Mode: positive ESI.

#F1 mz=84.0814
strong (>30%): 55.055 [C4H7+ loss of CH3N] 84.081 [C5H10N+ precursor]
medium (5-30%): 53.003 56.058
weak (<5%): 59.956 77.957
Which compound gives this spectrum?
Best ion formula, uncertain: C5H10N+. Retention 21.3 min.

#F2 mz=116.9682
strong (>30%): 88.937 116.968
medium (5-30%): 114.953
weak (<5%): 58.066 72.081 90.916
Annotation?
Likely inorganic or metal-containing ion. Retention 21.3 min.

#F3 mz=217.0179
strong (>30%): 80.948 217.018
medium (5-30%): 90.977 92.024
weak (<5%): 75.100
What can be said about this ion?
Likely inorganic or metal-containing ion. This scan alone may not settle the call. Retention 21.3 min.

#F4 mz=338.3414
strong (>30%): 69.071 [C5H9+] 83.086 [C6H11+] 338.341 [C22H44NO+ precursor]
medium (5-30%): 57.071 [C4H9+] 71.086 [C5H11+] 81.070 [C6H9+] 92.022 95.086 [C7H11+] 97.102 [C7H13+] 111.117 [C8H15+] 121.101 [C9H13+] 135.117 [C10H15+] 303.303 321.315 [C22H41O+ loss of NH3]
Best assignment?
Ion C22H44NO+, likely [M+H]+ of C22H43NO; structure open. Retention 21.3 min.

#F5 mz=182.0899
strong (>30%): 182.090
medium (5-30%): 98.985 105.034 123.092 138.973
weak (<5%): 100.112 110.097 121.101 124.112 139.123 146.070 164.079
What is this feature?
The ion is C6H13N3NaO2+. This ion alone may not settle the call. Retention 21.3 min.

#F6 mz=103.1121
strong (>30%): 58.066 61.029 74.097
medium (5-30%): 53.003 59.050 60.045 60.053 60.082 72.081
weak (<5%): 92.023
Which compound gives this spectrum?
Fragments with one fitting formula: 74.097 C4H12N+, 72.081 C4H10N+. Formula: undetermined. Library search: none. Retention 21.3 min.

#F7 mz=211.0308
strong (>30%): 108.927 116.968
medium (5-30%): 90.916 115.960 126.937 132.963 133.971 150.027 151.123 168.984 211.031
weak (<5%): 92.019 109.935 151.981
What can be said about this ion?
Likely inorganic or metal-containing ion. Retention 21.3 min.

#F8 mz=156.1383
strong (>30%): 58.066 [C3H8N+ loss of C6H10O] 98.097 [C6H12N+ loss of C3H6O] 156.138 [C9H18NO+ precursor]
medium (5-30%): 70.066 [C4H8N+ loss of C5H10O] 73.077 74.060 [C3H8NO+ loss of C6H10] 83.086 [C6H11+ loss of C3H7NO] 96.081 [C6H10N+ loss of C3H8O] 97.076 114.953
weak (<5%): 56.050 [C3H6N+] 81.070 [C6H9+ loss of C3H9NO] 128.968 137.107
Annotation?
[M+H]+ of C9H17NO; best candidate, uncertain: Triacetonamine, CC1(C)CC(=O)CC(C)(C)N1. Retention 21.4 min.
Candidates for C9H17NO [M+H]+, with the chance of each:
Triacetonamine, CC1(C)CC(=O)CC(C)(C)N1: 64%
not listed: 36%

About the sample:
Source: Homo sapiens
Instrument: Q-Exactive MS
Study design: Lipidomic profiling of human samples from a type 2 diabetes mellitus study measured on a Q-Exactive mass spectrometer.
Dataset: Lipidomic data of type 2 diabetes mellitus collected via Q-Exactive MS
